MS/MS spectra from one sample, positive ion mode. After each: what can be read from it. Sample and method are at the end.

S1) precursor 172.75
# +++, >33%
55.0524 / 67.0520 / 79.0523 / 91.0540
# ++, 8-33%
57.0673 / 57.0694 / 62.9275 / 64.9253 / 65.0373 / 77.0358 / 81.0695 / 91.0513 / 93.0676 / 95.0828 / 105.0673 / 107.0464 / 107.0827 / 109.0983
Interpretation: Unknown. Observed at 22.9 min.

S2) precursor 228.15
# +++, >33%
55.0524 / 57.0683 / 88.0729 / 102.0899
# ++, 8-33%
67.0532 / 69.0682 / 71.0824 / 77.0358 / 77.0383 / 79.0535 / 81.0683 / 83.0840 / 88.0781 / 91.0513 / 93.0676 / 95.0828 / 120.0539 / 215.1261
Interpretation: Fragments with one fitting formula: 77.0383 C6H5+. Observed at 22.8 min.

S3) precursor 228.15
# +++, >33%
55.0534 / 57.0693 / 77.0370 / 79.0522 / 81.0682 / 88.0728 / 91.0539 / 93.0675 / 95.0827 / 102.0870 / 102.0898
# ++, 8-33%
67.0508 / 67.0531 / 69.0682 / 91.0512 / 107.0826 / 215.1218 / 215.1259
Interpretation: Fragments with one fitting formula: 91.0539 C7H7+. Commonly read as 91.0539 (benzyl or tropylium), though other structures fit. Observed at 22.9 min.

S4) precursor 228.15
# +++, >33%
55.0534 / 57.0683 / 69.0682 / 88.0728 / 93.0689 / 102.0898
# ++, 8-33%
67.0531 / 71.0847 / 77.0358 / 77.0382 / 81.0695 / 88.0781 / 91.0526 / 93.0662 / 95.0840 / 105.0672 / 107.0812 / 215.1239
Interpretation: Fragments with one fitting formula: 107.0812 C3H11N2O2+, 77.0382 C6H5+. Observed at 22.9 min.

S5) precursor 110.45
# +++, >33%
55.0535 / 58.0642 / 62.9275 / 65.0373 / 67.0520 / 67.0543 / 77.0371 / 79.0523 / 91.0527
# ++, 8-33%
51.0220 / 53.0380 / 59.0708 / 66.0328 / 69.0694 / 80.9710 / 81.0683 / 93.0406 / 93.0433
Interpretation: No annotation. Observed at 22.8 min.

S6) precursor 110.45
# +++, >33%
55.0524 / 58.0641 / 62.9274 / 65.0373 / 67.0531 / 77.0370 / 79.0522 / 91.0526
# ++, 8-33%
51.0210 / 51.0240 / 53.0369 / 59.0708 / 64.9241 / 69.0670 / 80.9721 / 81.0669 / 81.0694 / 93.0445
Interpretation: Not annotated. Observed at 22.9 min.

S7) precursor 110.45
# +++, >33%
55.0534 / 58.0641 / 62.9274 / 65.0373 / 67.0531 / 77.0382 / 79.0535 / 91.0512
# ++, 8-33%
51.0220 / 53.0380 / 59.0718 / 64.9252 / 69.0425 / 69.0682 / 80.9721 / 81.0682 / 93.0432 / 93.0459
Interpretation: Not annotated. Observed at 22.9 min.

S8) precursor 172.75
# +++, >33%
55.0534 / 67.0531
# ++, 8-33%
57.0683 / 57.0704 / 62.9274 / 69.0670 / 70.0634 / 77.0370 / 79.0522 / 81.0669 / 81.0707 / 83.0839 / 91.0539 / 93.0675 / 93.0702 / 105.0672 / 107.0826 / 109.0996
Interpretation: Unassigned. Observed at 22.9 min.

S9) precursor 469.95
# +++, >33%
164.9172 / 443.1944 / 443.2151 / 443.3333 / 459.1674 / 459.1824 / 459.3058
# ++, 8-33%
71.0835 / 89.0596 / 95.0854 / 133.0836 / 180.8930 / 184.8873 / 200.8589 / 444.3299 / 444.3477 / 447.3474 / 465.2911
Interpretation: Fragments with one fitting formula: 95.0854 C7H11+, 89.0596 C4H9O2+. Commonly read as 89.0596 (polyethylene glycol unit), though other structures fit. Observed at 22.9 min.

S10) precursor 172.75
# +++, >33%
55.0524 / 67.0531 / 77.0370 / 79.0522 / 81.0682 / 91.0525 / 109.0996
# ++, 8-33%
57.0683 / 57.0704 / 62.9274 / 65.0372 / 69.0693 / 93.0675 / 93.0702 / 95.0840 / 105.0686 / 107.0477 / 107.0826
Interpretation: Unknown. Observed at 22.9 min.

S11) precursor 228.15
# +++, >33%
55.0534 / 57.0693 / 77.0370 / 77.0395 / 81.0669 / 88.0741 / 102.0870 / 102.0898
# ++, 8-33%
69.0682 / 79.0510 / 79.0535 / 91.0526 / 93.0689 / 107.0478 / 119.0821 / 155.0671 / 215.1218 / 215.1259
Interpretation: No confident match or formula. Observed at 22.9 min.

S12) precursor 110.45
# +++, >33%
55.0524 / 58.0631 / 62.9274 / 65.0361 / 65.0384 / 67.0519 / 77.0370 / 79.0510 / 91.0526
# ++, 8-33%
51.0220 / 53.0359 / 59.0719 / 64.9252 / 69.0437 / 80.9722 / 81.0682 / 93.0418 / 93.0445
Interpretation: No confident match or formula. Observed at 22.9 min.

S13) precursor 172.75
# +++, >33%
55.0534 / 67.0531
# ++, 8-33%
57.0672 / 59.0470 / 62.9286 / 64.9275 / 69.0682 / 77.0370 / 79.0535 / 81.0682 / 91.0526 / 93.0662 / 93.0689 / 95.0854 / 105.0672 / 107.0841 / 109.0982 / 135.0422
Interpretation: No annotation. Observed at 22.9 min.

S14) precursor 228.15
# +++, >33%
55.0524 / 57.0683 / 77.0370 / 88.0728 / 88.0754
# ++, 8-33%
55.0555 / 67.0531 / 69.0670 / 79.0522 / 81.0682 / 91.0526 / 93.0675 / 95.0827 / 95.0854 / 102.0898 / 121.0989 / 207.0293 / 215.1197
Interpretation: Fragments with one fitting formula: 95.0854 C7H11+. Observed at 22.9 min.

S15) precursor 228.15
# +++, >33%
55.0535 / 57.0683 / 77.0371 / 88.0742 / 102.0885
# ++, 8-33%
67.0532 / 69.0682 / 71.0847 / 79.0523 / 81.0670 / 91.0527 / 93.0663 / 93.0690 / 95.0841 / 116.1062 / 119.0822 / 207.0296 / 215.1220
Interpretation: No annotation. Observed at 22.9 min.

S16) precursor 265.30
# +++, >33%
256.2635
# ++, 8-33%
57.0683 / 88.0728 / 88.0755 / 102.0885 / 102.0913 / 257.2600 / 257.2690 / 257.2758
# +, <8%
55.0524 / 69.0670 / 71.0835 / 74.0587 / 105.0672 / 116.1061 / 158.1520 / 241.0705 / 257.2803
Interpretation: Not annotated. Observed at 22.8 min.

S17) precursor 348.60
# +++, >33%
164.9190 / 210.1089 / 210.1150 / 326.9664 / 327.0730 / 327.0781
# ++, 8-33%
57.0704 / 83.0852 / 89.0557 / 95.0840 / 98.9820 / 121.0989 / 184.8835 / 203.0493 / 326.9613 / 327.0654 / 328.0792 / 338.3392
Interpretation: Fragments with one fitting formula: 83.0852 C6H11+, 57.0704 C4H9+. Observed at 22.9 min.

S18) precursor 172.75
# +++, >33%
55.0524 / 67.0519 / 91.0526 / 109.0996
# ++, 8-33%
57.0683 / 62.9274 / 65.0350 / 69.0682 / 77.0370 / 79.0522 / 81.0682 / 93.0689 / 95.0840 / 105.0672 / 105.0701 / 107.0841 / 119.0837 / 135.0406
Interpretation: Unknown. Observed at 22.9 min.

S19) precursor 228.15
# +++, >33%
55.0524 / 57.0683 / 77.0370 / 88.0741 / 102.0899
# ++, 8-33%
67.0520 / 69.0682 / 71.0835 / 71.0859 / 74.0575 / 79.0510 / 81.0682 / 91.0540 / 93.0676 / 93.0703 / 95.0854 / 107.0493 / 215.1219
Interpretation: Fragments with one fitting formula: 95.0854 C7H11+, 93.0703 C7H9+, 91.0540 C7H7+, 71.0859 C5H11+. Commonly read as 91.0540 (benzyl or tropylium), though other structures fit. Observed at 22.8 min.

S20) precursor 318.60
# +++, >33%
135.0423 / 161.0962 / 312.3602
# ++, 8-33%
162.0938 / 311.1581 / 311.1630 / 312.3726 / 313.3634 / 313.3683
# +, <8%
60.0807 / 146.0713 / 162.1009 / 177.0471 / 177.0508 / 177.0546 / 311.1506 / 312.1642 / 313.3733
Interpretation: Fragments with one fitting formula: 60.0807 C3H10N+. Observed at 22.9 min.

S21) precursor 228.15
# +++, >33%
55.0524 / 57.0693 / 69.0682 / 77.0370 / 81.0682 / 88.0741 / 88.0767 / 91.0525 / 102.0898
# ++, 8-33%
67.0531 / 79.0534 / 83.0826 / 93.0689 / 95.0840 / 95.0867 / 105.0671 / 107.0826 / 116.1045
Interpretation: No annotation. Observed at 22.9 min.

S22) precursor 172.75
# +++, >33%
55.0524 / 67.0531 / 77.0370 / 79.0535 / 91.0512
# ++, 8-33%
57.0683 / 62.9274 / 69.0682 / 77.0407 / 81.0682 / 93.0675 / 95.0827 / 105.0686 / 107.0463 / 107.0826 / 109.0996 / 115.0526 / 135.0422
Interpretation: Unknown. Observed at 22.9 min.

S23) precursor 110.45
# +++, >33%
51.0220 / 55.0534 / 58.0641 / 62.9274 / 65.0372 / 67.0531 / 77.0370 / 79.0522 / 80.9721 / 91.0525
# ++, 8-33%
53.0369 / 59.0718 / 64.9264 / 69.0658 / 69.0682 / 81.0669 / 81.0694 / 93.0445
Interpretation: Unknown. Observed at 22.9 min.

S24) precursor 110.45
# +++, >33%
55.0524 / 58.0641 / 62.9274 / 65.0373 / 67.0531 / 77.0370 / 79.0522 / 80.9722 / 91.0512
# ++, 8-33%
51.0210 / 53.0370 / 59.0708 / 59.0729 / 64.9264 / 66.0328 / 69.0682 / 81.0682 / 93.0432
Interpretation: No annotation. Observed at 22.9 min.

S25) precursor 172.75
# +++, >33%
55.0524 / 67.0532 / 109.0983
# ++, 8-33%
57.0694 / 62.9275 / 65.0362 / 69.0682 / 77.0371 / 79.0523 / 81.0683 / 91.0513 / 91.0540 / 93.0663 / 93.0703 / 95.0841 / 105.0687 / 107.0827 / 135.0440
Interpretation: Unassigned. Observed at 22.8 min.

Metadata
Source given for the study: Water
Material: river water passive sampler extract
Method: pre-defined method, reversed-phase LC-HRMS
